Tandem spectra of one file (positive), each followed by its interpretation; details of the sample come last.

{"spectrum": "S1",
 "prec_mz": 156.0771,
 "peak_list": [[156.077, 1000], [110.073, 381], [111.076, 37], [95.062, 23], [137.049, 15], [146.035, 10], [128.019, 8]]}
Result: Ion formula probably C6H10N3O2+. This scan alone may not settle the call. Retention 16 s.

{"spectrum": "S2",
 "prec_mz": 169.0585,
 "peak_list": [[169.059, 1000, "C5H10N2NaO3+ precursor"], [152.033, 552, "C5H7NNaO3+ (NH3 lost)"], [151.045, 262], [153.031, 39], [109.077, 19], [112.898, 19], [135.857, 19], [151.994, 16]]}
Result: Likely Glutamine, NC(=O)CCC(N)C(=O)O (C5H10N2O3, [M+Na]+). Likely class: Carboxylic acids and derivatives. Retention 16 s.
Candidates for C5H10N2O3 [M+Na]+, with the chance of each: Glutamine, NC(=O)CCC(N)C(=O)O: 76%; none of these: 24%

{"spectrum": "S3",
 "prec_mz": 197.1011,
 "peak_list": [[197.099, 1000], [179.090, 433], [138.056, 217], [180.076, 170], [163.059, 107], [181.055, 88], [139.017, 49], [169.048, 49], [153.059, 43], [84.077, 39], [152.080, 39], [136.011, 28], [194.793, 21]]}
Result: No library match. No formula scored well. Mass differences fit NH3 to 180.076, H2O to 179.090. Retention 16 s.

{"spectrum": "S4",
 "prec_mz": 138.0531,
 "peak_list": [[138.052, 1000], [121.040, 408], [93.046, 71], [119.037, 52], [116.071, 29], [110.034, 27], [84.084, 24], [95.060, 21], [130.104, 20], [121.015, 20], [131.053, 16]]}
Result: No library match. No formula scored well. Low-mass fragments fit 110.034 C4H4N3O+. Retention 17 s.

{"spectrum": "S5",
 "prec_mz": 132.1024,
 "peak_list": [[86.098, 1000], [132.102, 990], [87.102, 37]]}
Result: Ion formula probably C6H14NO2+. This scan alone may not settle the call. Retention 19 s.

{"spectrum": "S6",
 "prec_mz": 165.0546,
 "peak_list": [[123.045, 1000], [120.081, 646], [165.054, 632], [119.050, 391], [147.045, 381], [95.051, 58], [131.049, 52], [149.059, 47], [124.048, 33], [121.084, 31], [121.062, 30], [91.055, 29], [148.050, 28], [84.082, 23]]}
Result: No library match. No formula scored well. Mass differences fit H2O to 147.045, C2H2O to 123.045, CH2O2 to 119.050. Low-mass fragments fit 123.045 C7H7O2+. Retention 22 s.

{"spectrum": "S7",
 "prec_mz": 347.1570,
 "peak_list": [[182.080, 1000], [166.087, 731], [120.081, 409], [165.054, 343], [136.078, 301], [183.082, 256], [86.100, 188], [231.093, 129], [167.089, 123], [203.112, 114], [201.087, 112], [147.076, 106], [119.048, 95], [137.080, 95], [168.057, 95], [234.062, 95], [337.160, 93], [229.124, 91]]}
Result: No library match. No formula scored well. Low-mass fragments fit 147.076 C5H11N2O3+, 120.081 C8H10N+. Retention 27 s.

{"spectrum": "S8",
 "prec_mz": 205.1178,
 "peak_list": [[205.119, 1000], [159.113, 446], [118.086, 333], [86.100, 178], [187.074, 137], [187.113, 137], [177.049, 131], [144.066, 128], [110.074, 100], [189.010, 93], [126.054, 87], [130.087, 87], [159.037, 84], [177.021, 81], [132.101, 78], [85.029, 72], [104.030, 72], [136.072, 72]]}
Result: C8H17N2O4+; most likely C8H16N2O4 as [M+H]+. No structure assigned. Retention 30 s.

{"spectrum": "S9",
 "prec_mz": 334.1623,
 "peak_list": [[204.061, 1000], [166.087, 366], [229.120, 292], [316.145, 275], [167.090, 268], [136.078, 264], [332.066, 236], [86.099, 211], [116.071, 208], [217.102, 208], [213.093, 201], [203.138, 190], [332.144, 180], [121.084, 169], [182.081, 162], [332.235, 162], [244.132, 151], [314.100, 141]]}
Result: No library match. No formula scored well. Low-mass fragments fit 116.071 C5H10NO2+. Retention 32 s.

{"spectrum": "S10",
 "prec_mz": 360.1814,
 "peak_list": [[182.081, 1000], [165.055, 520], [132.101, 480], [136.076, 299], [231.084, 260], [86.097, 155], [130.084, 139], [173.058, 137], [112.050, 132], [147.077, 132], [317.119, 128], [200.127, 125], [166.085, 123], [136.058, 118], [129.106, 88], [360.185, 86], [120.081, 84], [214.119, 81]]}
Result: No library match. No formula scored well. Low-mass fragments fit 147.077 C5H11N2O3+, 136.076 C8H10NO+, 120.081 C8H10N+, 86.097 C5H12N+. Retention 32 s.

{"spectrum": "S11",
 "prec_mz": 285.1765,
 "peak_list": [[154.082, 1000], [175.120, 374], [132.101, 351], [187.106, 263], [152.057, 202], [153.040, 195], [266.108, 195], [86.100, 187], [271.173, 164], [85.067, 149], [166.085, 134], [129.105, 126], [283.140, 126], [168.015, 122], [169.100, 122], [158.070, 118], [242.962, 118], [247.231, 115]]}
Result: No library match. No formula scored well. Retention 33 s.

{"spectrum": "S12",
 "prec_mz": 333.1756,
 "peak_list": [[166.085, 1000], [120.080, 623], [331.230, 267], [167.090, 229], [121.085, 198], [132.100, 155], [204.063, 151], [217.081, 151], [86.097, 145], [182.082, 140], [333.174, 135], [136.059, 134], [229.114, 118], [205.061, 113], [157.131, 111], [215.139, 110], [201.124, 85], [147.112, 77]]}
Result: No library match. No formula scored well. Low-mass fragments fit 147.112 C6H15N2O2+, 120.080 C8H10N+. Retention 34 s.

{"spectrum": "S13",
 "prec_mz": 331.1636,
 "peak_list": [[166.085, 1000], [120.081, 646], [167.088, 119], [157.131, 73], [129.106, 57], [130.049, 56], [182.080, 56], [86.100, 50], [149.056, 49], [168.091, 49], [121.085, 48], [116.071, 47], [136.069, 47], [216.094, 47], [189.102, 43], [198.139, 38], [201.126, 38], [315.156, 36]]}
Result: Ion formula C18H23N2O4+; adduct and structure open. This scan alone may not settle the call. Retention 34 s.

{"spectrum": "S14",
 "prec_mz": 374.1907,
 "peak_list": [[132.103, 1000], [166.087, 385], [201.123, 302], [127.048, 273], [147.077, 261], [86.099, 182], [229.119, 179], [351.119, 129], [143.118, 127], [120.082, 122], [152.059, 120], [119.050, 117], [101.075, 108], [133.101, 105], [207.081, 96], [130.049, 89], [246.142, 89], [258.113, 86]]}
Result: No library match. No formula scored well. Low-mass fragments fit 166.087 C9H12NO2+, 147.077 C5H11N2O3+, 143.118 C7H15N2O+, 133.101 C10H13+. Retention 35 s.

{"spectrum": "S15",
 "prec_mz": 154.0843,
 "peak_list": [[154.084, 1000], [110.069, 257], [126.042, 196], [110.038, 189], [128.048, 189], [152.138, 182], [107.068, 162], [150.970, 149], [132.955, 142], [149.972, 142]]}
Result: Ion formula probably C6H13NNaO2+. This scan alone may not settle the call. Retention 36 s.

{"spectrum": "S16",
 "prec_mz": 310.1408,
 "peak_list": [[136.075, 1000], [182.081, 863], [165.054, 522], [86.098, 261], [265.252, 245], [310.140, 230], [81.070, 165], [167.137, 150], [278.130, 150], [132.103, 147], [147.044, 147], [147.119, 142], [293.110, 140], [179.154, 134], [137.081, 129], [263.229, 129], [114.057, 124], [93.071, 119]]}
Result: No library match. No formula scored well. Low-mass fragments fit 81.070 C6H9+. Retention 38 s.

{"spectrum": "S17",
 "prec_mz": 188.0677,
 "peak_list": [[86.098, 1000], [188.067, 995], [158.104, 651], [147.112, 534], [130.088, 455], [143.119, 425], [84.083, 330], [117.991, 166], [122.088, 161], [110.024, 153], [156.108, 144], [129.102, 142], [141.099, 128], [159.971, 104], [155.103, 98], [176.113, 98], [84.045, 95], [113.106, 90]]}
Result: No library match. No formula scored well. Low-mass fragments fit 110.024 C5H4NO2+, 84.045 C4H6NO+. Retention 42 s.

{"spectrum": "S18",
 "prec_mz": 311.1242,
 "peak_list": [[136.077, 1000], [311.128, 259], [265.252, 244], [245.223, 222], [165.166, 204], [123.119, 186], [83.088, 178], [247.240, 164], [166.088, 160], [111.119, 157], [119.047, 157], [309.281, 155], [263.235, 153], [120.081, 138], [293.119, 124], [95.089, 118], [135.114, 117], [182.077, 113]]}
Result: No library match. No formula scored well. Low-mass fragments fit 120.081 C8H10N+. Retention 49 s.

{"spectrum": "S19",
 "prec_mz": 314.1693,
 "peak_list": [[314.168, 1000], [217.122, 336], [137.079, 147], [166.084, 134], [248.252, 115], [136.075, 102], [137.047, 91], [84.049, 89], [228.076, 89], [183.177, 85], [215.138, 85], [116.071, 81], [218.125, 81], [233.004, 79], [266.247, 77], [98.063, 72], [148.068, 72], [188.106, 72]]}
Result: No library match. No formula scored well. Low-mass fragments fit 116.071 C5H10NO2+. Retention 50 s.

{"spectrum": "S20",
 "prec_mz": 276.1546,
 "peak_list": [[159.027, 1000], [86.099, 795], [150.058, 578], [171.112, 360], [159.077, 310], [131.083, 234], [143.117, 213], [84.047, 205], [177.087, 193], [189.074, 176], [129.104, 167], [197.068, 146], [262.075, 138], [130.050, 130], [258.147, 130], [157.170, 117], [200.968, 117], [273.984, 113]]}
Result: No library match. No formula scored well. Low-mass fragments fit 159.077 C6H11N2O3+, 130.050 C5H8NO3+. Retention 54 s.

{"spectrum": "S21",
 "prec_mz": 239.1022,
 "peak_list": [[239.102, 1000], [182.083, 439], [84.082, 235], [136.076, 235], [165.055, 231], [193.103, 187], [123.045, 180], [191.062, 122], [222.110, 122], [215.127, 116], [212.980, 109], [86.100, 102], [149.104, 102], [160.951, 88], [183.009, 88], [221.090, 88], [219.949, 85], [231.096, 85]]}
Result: Ion formula C11H15N2O4+; adduct and structure open. Retention 57 s.

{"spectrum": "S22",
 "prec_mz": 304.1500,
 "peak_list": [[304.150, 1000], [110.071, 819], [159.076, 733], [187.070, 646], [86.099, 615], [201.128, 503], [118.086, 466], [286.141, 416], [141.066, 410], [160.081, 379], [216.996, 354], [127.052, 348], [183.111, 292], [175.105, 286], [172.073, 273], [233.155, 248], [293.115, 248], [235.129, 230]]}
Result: Ion formula probably C12H22N3O6+. Retention 60 s.

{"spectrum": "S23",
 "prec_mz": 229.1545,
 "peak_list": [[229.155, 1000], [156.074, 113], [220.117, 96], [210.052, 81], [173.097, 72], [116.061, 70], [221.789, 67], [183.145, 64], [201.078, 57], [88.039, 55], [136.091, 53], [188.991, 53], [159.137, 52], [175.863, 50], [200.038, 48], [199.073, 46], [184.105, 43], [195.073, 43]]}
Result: Ion formula probably C11H21N2O3+. This scan alone may not settle the call. Retention 65 s.

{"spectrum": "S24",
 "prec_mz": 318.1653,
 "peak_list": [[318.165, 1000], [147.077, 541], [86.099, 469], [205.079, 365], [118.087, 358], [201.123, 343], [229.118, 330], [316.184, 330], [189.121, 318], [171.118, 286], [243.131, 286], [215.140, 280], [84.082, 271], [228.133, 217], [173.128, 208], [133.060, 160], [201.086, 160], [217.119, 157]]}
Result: Ion formula probably C13H24N3O6+. This scan alone may not settle the call. Retention 65 s.

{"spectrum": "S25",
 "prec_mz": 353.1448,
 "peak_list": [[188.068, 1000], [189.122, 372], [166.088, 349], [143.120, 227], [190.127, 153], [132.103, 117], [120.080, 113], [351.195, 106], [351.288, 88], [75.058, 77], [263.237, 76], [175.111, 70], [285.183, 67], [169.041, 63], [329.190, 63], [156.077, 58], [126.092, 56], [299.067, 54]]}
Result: Ion formula probably C18H22N2NaO4+. This ion alone may not settle the call. Retention 66 s.

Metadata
Source: Mus musculus
Acquired on: maXis
Preparation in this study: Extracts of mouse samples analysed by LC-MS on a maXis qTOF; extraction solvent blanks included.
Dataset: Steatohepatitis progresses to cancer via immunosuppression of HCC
